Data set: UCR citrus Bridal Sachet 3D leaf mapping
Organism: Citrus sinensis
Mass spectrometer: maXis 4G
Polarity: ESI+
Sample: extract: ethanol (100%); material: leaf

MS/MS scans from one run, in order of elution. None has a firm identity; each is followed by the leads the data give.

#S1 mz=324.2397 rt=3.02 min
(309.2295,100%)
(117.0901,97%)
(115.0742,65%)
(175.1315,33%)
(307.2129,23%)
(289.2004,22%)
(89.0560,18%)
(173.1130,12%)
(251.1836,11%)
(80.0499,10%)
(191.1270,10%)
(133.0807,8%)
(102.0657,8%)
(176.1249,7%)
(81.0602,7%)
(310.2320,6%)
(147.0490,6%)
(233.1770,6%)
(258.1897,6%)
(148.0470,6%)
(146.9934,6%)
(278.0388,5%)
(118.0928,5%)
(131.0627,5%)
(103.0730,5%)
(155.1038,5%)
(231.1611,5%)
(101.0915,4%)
Precursor loses NH3 to 307.2129, H2O + NH3 to 289.2004. Small ions: 80.0499 C5H6N+. Formula: undetermined. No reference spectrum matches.

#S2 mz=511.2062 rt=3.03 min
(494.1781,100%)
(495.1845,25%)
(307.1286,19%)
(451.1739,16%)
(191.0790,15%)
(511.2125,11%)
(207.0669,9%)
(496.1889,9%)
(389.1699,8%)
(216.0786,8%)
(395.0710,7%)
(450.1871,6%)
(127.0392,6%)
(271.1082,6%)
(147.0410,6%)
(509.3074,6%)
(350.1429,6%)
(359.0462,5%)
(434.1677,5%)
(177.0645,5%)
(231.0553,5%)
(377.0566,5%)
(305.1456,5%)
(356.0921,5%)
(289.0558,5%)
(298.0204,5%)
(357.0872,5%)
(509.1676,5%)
Precursor loses NH3 to 494.1781. Formula candidates: C27H31N2O8+ (score 0.43, explains 92%); C25H32N2NaO8+ (score 0.24, explains 96%). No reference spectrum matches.

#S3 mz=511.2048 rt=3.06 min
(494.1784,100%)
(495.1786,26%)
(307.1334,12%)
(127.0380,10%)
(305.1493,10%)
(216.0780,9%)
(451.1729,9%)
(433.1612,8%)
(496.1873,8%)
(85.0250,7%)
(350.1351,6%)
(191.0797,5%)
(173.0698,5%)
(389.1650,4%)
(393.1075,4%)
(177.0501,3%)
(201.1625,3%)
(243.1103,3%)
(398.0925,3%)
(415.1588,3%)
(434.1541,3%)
Precursor loses NH3 to 494.1784. Formula candidates: C22H31N4O10+ (score 0.16, explains 95%). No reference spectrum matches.

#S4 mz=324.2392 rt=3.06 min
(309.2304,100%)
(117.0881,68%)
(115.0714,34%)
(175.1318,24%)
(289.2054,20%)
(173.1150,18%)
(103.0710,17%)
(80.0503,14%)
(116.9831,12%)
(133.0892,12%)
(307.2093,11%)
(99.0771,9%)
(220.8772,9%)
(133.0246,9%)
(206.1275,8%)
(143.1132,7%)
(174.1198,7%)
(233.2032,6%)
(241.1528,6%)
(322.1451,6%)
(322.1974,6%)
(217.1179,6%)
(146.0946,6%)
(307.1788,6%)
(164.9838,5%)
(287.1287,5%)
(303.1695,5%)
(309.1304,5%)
Best ion formula, uncertain: C15H34NO6+. The call may need more than this one scan. Much of the strong signal is not assigned to this ion.

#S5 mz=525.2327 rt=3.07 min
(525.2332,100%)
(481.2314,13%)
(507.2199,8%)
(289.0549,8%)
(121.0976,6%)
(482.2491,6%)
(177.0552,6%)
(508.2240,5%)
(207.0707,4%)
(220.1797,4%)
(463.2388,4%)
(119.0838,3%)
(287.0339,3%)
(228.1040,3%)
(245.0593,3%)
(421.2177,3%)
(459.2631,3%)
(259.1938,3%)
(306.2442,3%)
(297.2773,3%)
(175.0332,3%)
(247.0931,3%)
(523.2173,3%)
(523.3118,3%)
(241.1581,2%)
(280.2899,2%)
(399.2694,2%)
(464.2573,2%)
Best ion formula, uncertain: C24H38NaO11+. A better scan would help confirm this.

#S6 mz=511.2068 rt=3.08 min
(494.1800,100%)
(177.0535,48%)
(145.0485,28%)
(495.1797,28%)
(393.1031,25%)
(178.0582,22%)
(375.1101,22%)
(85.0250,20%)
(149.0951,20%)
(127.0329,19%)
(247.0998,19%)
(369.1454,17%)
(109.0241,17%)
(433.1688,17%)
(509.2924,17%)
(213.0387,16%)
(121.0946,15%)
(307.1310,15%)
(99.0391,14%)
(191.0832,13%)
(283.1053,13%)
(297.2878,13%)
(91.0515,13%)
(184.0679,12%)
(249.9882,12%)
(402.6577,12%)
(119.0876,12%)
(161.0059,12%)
Precursor loses NH3 to 494.1800. Formula: undetermined. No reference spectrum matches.

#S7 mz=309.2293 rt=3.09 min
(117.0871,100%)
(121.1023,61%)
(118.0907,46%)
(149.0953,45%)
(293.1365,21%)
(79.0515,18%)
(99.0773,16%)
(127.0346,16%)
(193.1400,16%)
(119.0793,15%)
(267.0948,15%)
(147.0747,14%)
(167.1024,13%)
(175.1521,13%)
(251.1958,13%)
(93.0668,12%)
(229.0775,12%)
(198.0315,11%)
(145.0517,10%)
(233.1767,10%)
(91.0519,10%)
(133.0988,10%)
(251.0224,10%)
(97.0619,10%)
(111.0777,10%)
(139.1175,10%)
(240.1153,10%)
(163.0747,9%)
Best ion formula, uncertain: C15H33O6+. A better scan would help confirm this. Much of the strong signal is not assigned to this ion.

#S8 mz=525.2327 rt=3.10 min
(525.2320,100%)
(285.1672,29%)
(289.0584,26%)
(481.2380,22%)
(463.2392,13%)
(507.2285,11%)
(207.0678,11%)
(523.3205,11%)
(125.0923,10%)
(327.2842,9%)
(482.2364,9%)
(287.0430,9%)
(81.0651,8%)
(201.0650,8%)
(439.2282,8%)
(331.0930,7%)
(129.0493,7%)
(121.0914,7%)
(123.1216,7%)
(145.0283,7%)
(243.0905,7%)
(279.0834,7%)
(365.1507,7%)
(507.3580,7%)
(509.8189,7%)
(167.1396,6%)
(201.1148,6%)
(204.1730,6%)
Best ion formula, uncertain: C24H38NaO11+. A better scan would help confirm this.

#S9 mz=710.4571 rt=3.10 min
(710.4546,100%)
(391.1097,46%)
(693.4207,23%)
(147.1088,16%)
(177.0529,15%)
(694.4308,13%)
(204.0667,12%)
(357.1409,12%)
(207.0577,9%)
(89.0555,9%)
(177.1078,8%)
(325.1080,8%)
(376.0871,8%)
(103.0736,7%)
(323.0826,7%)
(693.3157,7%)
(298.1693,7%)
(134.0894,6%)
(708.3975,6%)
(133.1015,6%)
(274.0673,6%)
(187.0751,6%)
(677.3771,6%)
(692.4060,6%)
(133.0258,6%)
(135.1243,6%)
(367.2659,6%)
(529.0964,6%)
Best ion formula, uncertain: C31H68NO16+. A better scan would help confirm this.

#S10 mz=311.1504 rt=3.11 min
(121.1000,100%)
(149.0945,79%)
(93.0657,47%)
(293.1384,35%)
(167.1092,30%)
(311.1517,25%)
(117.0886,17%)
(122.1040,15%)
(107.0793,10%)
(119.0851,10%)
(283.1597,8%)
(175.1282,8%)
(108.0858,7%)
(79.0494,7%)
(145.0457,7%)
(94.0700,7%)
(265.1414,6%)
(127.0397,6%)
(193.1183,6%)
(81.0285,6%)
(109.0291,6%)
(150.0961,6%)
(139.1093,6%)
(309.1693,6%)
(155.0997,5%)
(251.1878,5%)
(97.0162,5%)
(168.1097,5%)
Ion C16H23O6+, likely [M+H]+ of C16H22O6; structure open. A better scan would help confirm this.
Peak formulas, by exact mass: 109.0291 C6H5O2+; 119.0851 C9H11+; 121.1000 C9H13+; 127.0397 C6H7O3+; 149.0945 C10H13O+; 265.1414 C15H21O4+; 293.1384 C16H21O5+

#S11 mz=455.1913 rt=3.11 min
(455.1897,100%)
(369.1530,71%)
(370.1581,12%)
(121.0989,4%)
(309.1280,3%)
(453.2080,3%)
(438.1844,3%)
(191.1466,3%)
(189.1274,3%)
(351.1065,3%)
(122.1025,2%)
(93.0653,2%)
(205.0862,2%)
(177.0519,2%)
Best ion formula, uncertain: C20H32NaO10+.
Peak formulas, by exact mass: 309.1280 C14H22NaO6+; 455.1897 precursor

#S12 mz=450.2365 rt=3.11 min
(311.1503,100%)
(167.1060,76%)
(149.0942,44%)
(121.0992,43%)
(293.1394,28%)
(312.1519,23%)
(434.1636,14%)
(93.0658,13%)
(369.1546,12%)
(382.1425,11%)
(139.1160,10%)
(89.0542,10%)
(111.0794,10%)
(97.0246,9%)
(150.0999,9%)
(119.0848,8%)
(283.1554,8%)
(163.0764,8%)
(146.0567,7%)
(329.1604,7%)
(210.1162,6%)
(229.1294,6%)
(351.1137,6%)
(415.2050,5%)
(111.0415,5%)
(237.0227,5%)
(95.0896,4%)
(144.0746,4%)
Ion C20H36NO10+, likely [M+NH4]+ of C20H32O10; structure open. Much of the strong signal is not assigned to this ion.

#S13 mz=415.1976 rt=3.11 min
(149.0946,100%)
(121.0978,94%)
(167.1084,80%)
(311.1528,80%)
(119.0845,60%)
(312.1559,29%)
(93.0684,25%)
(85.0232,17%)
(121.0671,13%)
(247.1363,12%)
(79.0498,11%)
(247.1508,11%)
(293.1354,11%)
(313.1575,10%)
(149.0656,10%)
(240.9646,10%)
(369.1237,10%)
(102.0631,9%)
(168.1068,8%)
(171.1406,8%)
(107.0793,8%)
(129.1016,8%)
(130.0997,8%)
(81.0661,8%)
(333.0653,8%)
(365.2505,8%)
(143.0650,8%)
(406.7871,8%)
Best ion formula, uncertain: C20H31O9+. A better scan would help confirm this. Much of the strong signal is not assigned to this ion.

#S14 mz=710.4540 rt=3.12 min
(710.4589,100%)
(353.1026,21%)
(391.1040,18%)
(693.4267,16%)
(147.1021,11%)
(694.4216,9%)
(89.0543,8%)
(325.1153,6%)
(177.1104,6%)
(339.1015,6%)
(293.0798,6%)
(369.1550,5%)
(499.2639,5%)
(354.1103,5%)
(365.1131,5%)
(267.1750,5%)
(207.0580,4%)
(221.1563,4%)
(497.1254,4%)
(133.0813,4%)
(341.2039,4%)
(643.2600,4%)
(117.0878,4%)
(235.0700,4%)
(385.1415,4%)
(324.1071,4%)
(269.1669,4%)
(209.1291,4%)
Precursor loses NH3 to 693.4267. Formula: undetermined. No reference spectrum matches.

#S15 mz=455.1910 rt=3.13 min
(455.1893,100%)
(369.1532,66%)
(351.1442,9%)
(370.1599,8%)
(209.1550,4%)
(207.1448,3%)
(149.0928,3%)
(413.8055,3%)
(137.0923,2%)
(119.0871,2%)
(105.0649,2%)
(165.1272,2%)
Ion C20H32NaO10+, likely [M+Na]+ of C20H32O10; structure open. A better scan would help confirm this.
Peak formulas, by exact mass: 149.0928 C8H14NaO+; 351.1442 C18H23O7+; 455.1893 precursor

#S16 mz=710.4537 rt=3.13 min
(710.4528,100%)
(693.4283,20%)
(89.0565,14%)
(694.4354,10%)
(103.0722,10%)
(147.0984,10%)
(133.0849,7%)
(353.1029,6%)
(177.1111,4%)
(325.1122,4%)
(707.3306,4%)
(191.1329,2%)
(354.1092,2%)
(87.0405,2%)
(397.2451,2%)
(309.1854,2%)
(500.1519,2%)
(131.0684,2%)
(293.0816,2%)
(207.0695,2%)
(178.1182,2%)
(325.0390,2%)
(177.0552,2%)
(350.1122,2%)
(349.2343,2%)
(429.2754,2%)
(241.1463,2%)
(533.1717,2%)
Best ion formula, uncertain: C31H68NO16+. A better scan would help confirm this.

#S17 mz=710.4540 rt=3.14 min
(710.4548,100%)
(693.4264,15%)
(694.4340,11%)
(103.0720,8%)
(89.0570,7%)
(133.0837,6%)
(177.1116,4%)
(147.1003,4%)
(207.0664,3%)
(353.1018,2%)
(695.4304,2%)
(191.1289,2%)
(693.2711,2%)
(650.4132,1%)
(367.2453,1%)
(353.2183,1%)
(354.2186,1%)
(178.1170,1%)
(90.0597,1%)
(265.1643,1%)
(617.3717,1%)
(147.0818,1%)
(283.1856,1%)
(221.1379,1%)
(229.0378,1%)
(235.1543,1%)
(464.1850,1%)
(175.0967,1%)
Tentatively COCCOCCOCCOCCOCCOCCOCCOCCOCCOCCOCCOCCOCCOCCOCCO or a related isomer (C31H64O16, [M+NH4]+).

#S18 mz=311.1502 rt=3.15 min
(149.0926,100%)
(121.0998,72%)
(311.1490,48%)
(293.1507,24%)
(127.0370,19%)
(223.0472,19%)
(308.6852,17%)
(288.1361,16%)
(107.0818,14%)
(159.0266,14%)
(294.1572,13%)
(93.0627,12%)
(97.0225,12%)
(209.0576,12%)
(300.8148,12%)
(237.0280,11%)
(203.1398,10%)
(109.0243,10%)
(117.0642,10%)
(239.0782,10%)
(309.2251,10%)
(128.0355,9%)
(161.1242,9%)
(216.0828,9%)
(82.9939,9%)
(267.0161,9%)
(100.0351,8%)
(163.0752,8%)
Best ion formula, uncertain: C16H23O6+. A better scan would help confirm this. Much of the strong signal is not assigned to this ion.

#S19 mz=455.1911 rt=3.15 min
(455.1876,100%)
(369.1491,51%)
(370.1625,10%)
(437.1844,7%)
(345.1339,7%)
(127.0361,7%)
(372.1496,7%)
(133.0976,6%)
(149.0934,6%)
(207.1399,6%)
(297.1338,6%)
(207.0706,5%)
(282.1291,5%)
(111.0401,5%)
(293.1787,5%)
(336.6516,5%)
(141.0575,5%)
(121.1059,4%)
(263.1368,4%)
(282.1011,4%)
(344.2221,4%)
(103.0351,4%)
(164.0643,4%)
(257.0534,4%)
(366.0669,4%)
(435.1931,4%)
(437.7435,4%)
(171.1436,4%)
Ion C20H32NaO10+, likely [M+Na]+ of C20H32O10; structure open. A better scan would help confirm this.
Peak formulas, by exact mass: 111.0401 C4H8NaO2+; 127.0361 C4H8NaO3+; 149.0934 C8H14NaO+; 297.1338 C15H21O6+; 345.1339 C19H21O6+; 369.1491 C16H26NaO8+; 455.1876 precursor
